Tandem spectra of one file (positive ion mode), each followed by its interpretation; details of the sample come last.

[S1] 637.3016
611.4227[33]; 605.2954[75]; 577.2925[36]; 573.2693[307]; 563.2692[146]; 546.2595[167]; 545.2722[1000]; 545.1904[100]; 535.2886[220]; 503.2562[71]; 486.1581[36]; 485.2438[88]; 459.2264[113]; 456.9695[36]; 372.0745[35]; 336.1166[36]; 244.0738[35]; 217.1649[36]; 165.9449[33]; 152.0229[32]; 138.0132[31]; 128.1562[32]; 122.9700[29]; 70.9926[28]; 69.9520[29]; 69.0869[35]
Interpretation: The ion is C37H41N4O6+. This scan alone may not settle the call. RT = 22.0 min

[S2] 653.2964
594.2814[42]; 593.2763[46] "C35H37N4O5+ loss of C2H4O2"; 581.2660[54]; 580.2635[434]; 580.1885[35]; 579.2605[1000] "C34H35N4O5+ loss of C3H6O2"; 579.1857[83]; 579.1466[49]; 562.2542[37]; 561.2493[63] "C34H33N4O4+ loss of C3H8O3"; 551.2672[36]; 536.2739[136]; 535.2710[347] "C33H35N4O3+ loss of C4H6O4"; 507.2803[23]; 504.2474[155]; 503.2444[379] "C32H31N4O2+ loss of C5H10O5"; 481.2556[97]; 480.2518[267]; 479.2440[91]; 466.2315[157]; 465.2288[446] "C29H29N4O2+ loss of C8H12O5"; 421.2393[33]
Interpretation: C37H41N4O7+; most likely C37H40N4O7 as [M+H]+. No structure assigned. RT = 22.1 min.
Ranked candidates for C37H40N4O7 [M+H]+: C=Cc1c2[nH]c(c1C)C=C1N=C(C(=C(O)C(=O)OC)C3=NC(=CC4=NC(=C2)C(C)=C4CC)C(C)=C3C(=O)OC)C(CCC(=O)OC)C1C, p=0.12; something else, p=0.88

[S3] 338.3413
338.3422[537] "C22H44NO+ (precursor)"; 321.3150[258] "C22H41O+ loss of NH3"; 303.3049[375] "C22H39+ loss of H2O + NH3"; 191.1794[115]; 177.1639[158] "C13H21+ loss of C9H23NO"; 163.1483[274] "C12H19+ loss of C10H25NO"; 156.1384[132] "C9H18NO+ loss of C13H26"; 153.1275[151] "C10H17O+ loss of C12H27N"; 149.1326[492] "C11H17+ loss of C11H27NO"; 142.1227[211] "C8H16NO+ loss of C14H28"; 139.1118[242] "C9H15O+ loss of C13H29N"; 137.1326[129] "C10H17+"; 135.1169[581] "C10H15+"; 128.1070[364] "C7H14NO+"; 125.1324[142] "C9H17+"; 125.0961[303] "C8H13O+"; 123.1169[270] "C9H15+"; 121.1012[418] "C9H13+"; 114.0913[575] "C6H12NO+"; 111.1168[542] "C8H15+"; 111.0804[333] "C7H11O+"; 109.1011[470] "C8H13+"; 107.0854[250] "C8H11+"; 100.0756[396] "C5H10NO+"; 97.1011[1000] "C7H13+"; 97.0647[272] "C6H9O+"; 95.0854[606] "C7H11+"; 93.0698[186] "C7H9+"; 86.0599[148] "C4H8NO+"; 85.1010[254] "C6H13+"; 83.0854[840] "C6H11+"; 81.0697[437] "C6H9+"; 71.0854[355] "C5H11+"; 69.0697[595] "C5H9+"; 67.0541[128] "C5H7+"; 57.0697[221] "C4H9+"
Interpretation: C22H44NO+; most likely C22H43NO as [M+H]+. No structure assigned. Class: Fatty Acyls. RT = 22.1 min

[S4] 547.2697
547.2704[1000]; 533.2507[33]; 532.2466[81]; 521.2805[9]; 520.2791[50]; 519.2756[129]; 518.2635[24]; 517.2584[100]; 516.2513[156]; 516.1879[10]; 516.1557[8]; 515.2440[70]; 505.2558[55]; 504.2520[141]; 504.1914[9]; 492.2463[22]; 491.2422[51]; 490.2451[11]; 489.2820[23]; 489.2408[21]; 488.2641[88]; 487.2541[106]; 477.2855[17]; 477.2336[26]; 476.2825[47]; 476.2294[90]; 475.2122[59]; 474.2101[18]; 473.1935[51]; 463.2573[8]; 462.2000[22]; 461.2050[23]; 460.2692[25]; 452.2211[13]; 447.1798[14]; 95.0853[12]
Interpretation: Ion formula probably C34H35N4O3+. RT = 22.2 min

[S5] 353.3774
283.6945[44]; 252.1172[41]; 242.2340[44]; 213.8976[42]; 191.7757[47]; 173.0215[42]; 111.1167[436] "C8H15+"; 99.9068[46]; 97.1010[1000] "C7H13+"; 85.1009[245] "C6H13+"; 83.0854[910] "C6H11+"; 81.0700[44] "C6H9+"; 72.9360[37]; 71.0853[319] "C5H11+"; 69.0697[653] "C5H9+"; 57.0698[245] "C4H9+"; 55.0538[79] "C4H7+"
Interpretation: Tentatively the lipid FOH 24:1 (C24H48O, [M+H]+). RT = 22.4 min

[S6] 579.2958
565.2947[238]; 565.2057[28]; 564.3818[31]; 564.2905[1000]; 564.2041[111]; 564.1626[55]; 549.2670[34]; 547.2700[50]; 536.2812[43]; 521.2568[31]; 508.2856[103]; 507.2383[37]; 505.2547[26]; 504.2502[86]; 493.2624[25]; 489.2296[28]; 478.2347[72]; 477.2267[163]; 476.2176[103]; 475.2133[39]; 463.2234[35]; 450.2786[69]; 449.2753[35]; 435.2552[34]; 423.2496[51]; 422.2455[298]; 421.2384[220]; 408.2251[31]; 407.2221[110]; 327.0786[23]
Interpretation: The ion is C35H39N4O4+. This scan alone may not settle the call. RT = 22.5 min

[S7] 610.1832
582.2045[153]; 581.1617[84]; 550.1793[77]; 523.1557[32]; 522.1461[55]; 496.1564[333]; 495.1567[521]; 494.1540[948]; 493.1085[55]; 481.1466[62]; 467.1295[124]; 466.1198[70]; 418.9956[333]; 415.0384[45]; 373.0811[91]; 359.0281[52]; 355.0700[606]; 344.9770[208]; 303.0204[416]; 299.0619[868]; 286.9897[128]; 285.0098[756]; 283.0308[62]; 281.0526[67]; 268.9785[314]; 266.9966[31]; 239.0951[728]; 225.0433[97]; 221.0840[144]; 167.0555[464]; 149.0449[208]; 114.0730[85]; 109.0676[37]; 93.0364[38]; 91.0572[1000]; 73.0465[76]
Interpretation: Likely siloxane background ion. RT = 22.6 min

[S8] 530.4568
530.4564[58] "C34H60NO3+ (precursor)"; 512.4477[78]; 278.2483[255] "C18H32NO+"; 261.2417[183]; 260.2376[1000] "C18H30N+"; 253.2361[106]; 252.2324[565] "C16H30NO+"; 248.2379[70] "C17H30N+"; 243.2108[209] "C18H27+"; 235.2055[79] "C16H27O+"; 217.1953[113] "C16H25+"; 215.1799[59] "C16H23+"; 159.1170[171] "C12H15+"; 147.1168[68] "C11H15+"; 145.1012[155] "C11H13+"; 135.1169[74] "C10H15+"; 134.0966[60] "C9H12N+"; 133.1013[129] "C10H13+"; 131.0856[197] "C10H11+"; 123.1169[219] "C9H15+"; 121.1009[120] "C9H13+"; 119.0858[183] "C9H11+"; 117.0698[153] "C9H9+"; 109.1011[393] "C8H13+"; 107.0855[83] "C8H11+"; 105.0698[138] "C8H9+"; 97.1011[108] "C7H13+"; 95.0854[519] "C7H11+"; 93.0697[144] "C7H9+"; 91.0542[143] "C7H7+"; 83.0854[140] "C6H11+"; 82.0650[130] "C5H8N+"; 81.0698[502] "C6H9+"; 79.0541[139] "C6H7+"; 69.0696[114] "C5H9+"; 67.0541[357] "C5H7+"
Interpretation: C34H60NO3+; most likely C34H59NO3 as [M+H]+. No structure assigned. Class: Fatty Acyls. RT = 22.6 min

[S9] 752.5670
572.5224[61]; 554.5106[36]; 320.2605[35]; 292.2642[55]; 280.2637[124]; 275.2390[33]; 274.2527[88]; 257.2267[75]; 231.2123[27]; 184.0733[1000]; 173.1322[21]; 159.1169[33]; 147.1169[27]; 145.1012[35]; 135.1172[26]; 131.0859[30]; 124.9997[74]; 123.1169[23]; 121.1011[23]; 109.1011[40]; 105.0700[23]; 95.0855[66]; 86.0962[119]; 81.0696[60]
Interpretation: Fragments with one fitting formula: 95.0855 C7H11+, 86.0962 C5H12N+, 81.0696 C6H9+. Formula: undetermined. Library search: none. RT = 22.6 min

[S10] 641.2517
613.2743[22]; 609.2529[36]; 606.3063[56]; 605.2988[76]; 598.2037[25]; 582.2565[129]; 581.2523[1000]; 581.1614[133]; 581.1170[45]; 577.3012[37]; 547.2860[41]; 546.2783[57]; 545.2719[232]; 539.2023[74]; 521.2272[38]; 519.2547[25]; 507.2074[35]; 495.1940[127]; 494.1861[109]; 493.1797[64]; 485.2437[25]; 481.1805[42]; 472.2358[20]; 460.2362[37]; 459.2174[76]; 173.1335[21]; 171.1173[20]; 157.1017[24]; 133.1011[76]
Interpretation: Mass differences fit C6H10O4 to 495.1940. Fragments with one fitting formula: 133.1011 C10H13+. Formula: undetermined. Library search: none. RT = 22.8 min

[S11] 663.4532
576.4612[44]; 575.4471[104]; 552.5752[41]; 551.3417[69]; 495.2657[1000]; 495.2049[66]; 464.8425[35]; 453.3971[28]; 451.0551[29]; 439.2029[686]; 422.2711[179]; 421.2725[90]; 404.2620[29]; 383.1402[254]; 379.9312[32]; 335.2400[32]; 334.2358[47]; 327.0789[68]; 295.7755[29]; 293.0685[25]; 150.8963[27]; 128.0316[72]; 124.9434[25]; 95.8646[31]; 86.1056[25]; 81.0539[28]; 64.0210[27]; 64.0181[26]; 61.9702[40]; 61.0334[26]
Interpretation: Formula: undetermined. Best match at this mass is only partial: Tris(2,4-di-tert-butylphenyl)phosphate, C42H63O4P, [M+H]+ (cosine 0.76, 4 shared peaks). RT = 22.9 min

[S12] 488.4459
280.2635[123] "C18H34NO+"; 263.2563[126]; 262.2530[1000] "C18H32N+"; 262.2292[29]; 250.2529[90] "C17H32N+"; 133.1010[22]; 121.1012[29]; 119.0855[24]; 96.0807[20]; 95.0854[27]; 94.0650[56] "C6H8N+"; 93.0697[25]; 81.0697[21]
Interpretation: Probably Cer 32:3;O2, C32H59NO3, as [M+H-H2O]+. RT = 22.9 min

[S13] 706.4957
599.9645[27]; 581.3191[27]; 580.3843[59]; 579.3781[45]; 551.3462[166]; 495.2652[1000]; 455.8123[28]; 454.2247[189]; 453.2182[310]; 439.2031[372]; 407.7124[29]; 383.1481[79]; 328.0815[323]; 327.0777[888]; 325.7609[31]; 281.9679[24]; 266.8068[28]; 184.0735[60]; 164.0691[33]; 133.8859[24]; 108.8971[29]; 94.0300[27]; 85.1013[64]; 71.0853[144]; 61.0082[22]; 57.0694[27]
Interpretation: Fragments with one fitting formula: 85.1013 C6H13+, 71.0853 C5H11+. Formula: undetermined. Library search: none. RT = 22.9 min

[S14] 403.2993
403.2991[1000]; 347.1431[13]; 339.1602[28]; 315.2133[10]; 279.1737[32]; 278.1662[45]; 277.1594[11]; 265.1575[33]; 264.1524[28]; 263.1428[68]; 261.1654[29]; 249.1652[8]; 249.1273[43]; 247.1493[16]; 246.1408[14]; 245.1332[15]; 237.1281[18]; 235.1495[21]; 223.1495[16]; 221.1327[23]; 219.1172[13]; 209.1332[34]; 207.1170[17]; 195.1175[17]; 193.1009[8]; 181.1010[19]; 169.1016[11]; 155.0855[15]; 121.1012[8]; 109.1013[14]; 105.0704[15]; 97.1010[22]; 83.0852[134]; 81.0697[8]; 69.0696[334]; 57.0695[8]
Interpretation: Tentative formulas, best first: C29H39O+, score 0.64. If C29H39O+: peaks explained: 279.1737 C20H23O+, 263.1428 C19H19O+, 249.1273 C18H17O+, 245.1332 C19H17+, 237.1281 C17H17O+, 221.1327 C17H17+, 209.1332 C16H17+, 207.1170 C16H15+, 195.1175 C15H15+, 181.1010 C14H13+, 155.0855 C12H11+, 109.1013 C8H13+, 105.0704 C8H9+, 97.1010 C7H13+, 83.0852 C6H11+, 69.0696 C5H9+. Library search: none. RT = 23.0 min

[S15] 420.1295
420.1303[453] "C21H26NO4S2+ (precursor)"; 402.1193[1000] "C21H24NO3S2+ loss of H2O"; 402.0752[52]; 402.0536[42]; 364.0668[47] "C17H18NO4S2+ loss of C4H8"; 346.0557[28]; 340.1728[100] "C21H26NOS+ loss of SO3"; 338.1575[79] "C21H24NOS+ loss of H2O3S"; 284.1105[65] "C17H18NOS+ loss of C4H8O3S"; 152.0165[100] "C7H6NOS+"
Interpretation: C21H26NO4S2+; most likely C21H25NO4S2 as [M+H]+. No structure assigned. RT = 23.0 min

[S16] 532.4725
485.4530[34]; 484.4517[32]; 469.4589[46]; 468.4562[50] "C33H58N+ loss of CH2O2 + H2O"; 281.2669[97]; 280.2634[224] "C18H34NO+"; 263.2564[376]; 262.2530[1000] "C18H32N+"; 253.2357[38]; 252.2322[144] "C16H30NO+"; 251.2560[42]; 250.2529[97] "C17H32N+"; 245.2270[34]; 161.1327[25]; 149.1328[21]; 147.1164[30]; 135.1172[50] "C10H15+"; 133.1012[75] "C10H13+"; 123.1166[37]; 121.1011[83] "C9H13+"; 119.0854[75] "C9H11+"; 109.1010[83] "C8H13+"; 107.0854[54] "C8H11+"; 105.0698[45] "C8H9+"; 97.1009[49] "C7H13+"; 96.0807[24]; 95.0854[124] "C7H11+"; 95.0486[23]; 94.0650[73] "C6H8N+"; 93.0698[52] "C7H9+"; 91.0541[56] "C7H7+"; 83.0854[44] "C6H11+"; 81.0697[104] "C6H9+"; 79.0541[43] "C6H7+"; 69.0697[47] "C5H9+"; 67.0540[50] "C5H7+"
Interpretation: Tentatively the lipid Cer 34:4;O2 (C34H61NO3, [M+H]+). RT = 23.0 min

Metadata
Source given for the study: environmental samples
MS platform: Q Exactive
Preparation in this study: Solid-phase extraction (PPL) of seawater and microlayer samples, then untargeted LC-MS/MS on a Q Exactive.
Setting: seaspray mesocosm
Extract: solid-phase extraction (PPL)
Material: total organic matter
Study: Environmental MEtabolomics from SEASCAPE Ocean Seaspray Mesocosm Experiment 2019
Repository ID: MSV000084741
